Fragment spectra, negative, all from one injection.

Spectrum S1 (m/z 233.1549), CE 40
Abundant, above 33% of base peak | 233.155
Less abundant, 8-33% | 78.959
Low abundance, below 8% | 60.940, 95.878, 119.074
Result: Tentative composition C15H21O2-. Retention time: 18.6 min.

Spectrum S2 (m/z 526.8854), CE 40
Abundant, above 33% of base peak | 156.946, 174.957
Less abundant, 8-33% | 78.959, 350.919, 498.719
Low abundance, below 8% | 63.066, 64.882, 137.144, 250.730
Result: Likely inorganic or metal-containing ion. Confidence 0.80. Retention time: 18.5 min.

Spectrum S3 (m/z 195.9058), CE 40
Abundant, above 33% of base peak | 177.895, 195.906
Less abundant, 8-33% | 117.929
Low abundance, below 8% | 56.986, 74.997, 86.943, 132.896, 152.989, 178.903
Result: Likely inorganic or metal-containing ion. Confidence 0.80. Retention time: 18.5 min.

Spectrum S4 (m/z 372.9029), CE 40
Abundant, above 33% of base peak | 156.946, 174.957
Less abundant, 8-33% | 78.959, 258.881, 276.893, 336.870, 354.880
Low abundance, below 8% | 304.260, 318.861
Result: Likely inorganic or metal-containing ion. Confidence 0.80. Retention time: 18.5 min.

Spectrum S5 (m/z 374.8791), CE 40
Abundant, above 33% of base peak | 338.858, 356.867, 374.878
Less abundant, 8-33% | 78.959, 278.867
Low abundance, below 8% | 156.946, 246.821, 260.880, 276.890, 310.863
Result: Likely inorganic or metal-containing ion. Confidence 0.80. Retention time: 18.6 min.

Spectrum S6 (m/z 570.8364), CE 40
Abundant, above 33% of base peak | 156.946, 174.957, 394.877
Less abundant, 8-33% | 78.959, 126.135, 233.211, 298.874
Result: Likely inorganic or metal-containing ion. Confidence 0.80. The spectrum may be mixed. Retention time: 18.5 min.

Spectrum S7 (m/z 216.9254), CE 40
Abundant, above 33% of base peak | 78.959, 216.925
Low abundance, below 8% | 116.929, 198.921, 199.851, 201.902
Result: Likely inorganic or metal-containing ion. Confidence 0.80. Retention time: 18.4 min.

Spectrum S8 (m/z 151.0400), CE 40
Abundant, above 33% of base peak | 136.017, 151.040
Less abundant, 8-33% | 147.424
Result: Ion C8H7O3-, likely [M-H]- of C8H8O3; structure open. This scan alone may not settle the call. Confidence 0.87. Retention time: 18.4 min.
Annotated peaks: 136.017 C7H4O3-•; 151.040 C8H7O3- (precursor)
Structure candidates for C8H8O3 [M-H]-, most likely first: Methyl salicylate, COC(=O)c1ccccc1O: 14%; 2-hydroxy-4-methoxybenzaldehyde, COc1ccc(C=O)c(O)c1: 6%; Vanillin, COc1cc(C=O)ccc1O: 3%; none of these: 77%

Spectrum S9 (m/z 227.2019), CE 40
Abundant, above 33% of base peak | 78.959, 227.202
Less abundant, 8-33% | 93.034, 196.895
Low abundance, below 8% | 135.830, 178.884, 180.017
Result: Tentative composition C14H27O2-. Retention time: 18.5 min.

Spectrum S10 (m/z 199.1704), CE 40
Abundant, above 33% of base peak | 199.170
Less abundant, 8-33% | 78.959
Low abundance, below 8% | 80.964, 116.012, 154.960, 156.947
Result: Tentative composition C12H23O2-. Retention time: 18.5 min.

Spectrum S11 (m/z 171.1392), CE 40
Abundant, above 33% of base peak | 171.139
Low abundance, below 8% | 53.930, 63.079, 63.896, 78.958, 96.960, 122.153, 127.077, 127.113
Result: Ion formula C10H19O2-; adduct and structure open. This scan alone may not settle the call. Retention time: 18.5 min.

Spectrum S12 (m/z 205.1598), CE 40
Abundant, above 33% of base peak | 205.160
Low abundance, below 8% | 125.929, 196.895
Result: Ion formula C14H21O-; adduct and structure open. This scan alone may not settle the call. Retention time: 18.4 min.

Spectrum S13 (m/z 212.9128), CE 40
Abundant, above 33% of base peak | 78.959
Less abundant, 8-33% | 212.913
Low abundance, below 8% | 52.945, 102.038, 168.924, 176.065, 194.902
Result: Likely inorganic or metal-containing ion. Confidence 0.65. Retention time: 18.5 min.

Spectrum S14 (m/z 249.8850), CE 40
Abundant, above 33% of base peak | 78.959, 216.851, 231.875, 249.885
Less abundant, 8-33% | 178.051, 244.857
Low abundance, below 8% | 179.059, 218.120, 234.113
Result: Likely inorganic or metal-containing ion. Confidence 0.80. Retention time: 18.6 min.

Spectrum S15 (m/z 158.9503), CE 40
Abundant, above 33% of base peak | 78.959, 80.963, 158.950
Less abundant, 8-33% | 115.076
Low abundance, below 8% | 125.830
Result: Likely inorganic or metal-containing ion. Confidence 0.80. The spectrum may be mixed. Retention time: 18.5 min.

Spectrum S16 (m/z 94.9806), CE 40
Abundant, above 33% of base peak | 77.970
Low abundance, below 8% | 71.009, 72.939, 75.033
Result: Likely inorganic or metal-containing ion. Confidence 0.65. Retention time: 18.4 min.

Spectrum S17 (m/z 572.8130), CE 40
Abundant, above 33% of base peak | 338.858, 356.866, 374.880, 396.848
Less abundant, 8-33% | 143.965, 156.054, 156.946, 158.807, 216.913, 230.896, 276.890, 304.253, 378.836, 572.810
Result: Likely inorganic or metal-containing ion. Confidence 0.80. Retention time: 18.5 min.

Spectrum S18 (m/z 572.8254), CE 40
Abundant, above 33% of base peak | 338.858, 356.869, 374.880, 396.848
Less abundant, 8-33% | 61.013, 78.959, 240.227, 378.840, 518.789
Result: Likely inorganic or metal-containing ion. Confidence 0.80. The spectrum may be mixed. Retention time: 18.4 min.

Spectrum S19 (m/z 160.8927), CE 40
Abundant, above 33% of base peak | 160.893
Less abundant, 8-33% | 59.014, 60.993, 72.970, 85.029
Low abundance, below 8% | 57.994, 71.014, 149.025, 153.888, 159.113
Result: Not annotated. The spectrum may be mixed. Retention time: 18.6 min.

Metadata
MS platform: Thermo Q Exactive HF-X Orbitrap
Run type: pooled QC
Method: negative ion data-dependent MS/MS
Sample metadata: material: Blood (serum); chromatography: HILIC; SeQuant ZIC- pHILIC (150 x 2.1mm,5um)
Data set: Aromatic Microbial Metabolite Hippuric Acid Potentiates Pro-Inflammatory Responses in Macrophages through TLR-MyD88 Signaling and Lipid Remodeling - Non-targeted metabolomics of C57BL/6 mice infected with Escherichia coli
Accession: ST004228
